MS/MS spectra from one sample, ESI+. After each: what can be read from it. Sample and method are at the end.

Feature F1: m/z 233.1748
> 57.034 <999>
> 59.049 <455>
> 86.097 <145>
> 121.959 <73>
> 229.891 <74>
Unknown. RT = 4.9 min Collision energy 35.

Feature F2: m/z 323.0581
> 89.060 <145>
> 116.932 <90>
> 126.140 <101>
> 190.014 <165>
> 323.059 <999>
Likely inorganic or metal-containing ion. A better scan would help confirm this. RT = 4.9 min Collision energy 35.

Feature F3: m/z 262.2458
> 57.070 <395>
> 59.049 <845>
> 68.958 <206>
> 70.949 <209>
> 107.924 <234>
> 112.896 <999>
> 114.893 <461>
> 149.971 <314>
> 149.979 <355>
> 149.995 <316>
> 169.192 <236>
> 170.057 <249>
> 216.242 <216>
The ion is C15H33O3+. The selected precursor is its M+1 isotope peak. RT = 4.9 min Collision energy 35.

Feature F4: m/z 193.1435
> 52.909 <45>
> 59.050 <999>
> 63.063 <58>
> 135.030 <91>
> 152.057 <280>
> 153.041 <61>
C9H21O4+; most likely C9H20O4 as [M+H]+. No structure assigned. RT = 4.9 min Collision energy 35.
Peak assignments: 59.050: C3H7O+
Possible structures for C9H20O4 [M+H]+ (probability): 2-[2-(2-hydroxypropoxy)propoxy]propan-1-ol, CC(O)COC(C)COC(C)CO (0.09); 1-[2-(2-hydroxypropoxy)propoxy]propan-2-ol, CC(O)COCC(C)OCC(C)O (0.04); something else (0.87)

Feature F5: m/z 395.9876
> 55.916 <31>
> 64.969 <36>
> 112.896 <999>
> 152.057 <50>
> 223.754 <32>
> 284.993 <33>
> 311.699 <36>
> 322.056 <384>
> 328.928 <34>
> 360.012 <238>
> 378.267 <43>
Likely inorganic or metal-containing ion. A better scan would help confirm this. RT = 4.9 min Collision energy 35.

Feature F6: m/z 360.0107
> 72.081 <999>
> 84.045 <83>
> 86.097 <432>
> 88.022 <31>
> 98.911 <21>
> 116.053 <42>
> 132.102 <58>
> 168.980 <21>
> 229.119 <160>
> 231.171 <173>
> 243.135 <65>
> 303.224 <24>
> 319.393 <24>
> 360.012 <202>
Not annotated. The spectrum may be mixed. RT = 4.9 min Collision energy 35.

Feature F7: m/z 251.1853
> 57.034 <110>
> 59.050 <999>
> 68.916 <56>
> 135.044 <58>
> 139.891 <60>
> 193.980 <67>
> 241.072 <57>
Tentatively Tetrapropylene glycol, CC(O)COC(C)COC(C)COC(C)CO (C12H26O5, [M+H]+). Class: Organooxygen compounds. RT = 4.9 min Collision energy 35.
Peak assignments: 57.034: C3H5O+; 59.050: C3H7O+
Possible structures for C12H26O5 [M+H]+ (probability): Tetrapropylene glycol, CC(O)COC(C)COC(C)COC(C)CO (0.65); CC(O)COC(C)COCC(C)OCC(C)O (0.05); something else (0.30)

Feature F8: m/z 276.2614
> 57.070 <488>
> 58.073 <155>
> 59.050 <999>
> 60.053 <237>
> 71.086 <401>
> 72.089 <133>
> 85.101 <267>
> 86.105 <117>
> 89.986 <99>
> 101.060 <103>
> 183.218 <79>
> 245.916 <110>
C16H35O3+; most likely C16H34O3 as [M+H]+. No structure assigned. The selected precursor is its M+1 isotope peak. RT = 4.9 min Collision energy 35.

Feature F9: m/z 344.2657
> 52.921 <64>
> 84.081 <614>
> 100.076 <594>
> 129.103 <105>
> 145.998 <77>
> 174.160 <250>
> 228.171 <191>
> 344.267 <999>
Unassigned. RT = 4.9 min Collision energy 35.

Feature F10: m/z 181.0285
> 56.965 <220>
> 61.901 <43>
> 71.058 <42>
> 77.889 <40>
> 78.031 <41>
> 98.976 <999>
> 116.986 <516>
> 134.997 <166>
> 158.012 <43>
Likely inorganic or metal-containing ion. RT = 4.9 min Collision energy 35.

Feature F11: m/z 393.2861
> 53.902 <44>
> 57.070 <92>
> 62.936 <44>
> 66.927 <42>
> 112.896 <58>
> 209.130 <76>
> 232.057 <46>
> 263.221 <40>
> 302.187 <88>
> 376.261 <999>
[M+NH4]+ of C21H33N3O3; a weak lead is CC(C)(C)C(=O)Nc1cc(NC(=O)C(C)(C)C)cc(NC(=O)C(C)(C)C)c1 or something close to it. RT = 4.9 min Collision energy 35.
Peak assignments: 57.070: C4H9+; 209.130: C11H17N2O2+; 376.261: C21H34N3O3+
Possible structures for C21H33N3O3 [M+NH4]+ (probability): CC(C)(C)C(=O)Nc1cc(NC(=O)C(C)(C)C)cc(NC(=O)C(C)(C)C)c1 (0.36); something else (0.64)

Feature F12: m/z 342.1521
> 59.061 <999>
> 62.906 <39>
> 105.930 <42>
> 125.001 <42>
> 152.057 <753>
No annotation. RT = 4.9 min Collision energy 35.

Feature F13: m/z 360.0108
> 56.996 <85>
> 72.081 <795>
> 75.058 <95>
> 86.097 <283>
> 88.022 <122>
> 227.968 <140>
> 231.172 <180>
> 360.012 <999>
Losses from the precursor: C5H8O4 to 227.968. RT = 4.9 min Collision energy 35.

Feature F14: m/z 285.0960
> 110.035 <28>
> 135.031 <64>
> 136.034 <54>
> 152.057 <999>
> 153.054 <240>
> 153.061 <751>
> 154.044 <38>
Not annotated. The spectrum may be mixed. RT = 4.9 min Collision energy 35.

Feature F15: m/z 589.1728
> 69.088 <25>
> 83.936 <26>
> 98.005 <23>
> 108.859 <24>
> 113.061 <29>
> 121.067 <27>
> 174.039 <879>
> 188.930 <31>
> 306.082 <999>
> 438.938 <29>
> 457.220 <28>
[2M+Na]+ of C10H13N5O5; a weak lead is Guanosine, Nc1nc2c(ncn2C2OC(CO)C(O)C2O)c(=O)[nH]1 or something close to it. Another ion of the same compound would help confirm this. RT = 4.9 min Collision energy 35.
Peak assignments: 174.039: C5H5N5NaO+

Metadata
Organism: Vibrio cholerae
Instrument: Thermo Fusion Orbitrap
Study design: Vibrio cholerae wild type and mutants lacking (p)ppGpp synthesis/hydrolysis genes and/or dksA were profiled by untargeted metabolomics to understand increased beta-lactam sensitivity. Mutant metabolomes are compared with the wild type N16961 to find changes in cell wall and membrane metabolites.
Material: bacterial cells
Method: hilic pos
Strain: N16961 background
This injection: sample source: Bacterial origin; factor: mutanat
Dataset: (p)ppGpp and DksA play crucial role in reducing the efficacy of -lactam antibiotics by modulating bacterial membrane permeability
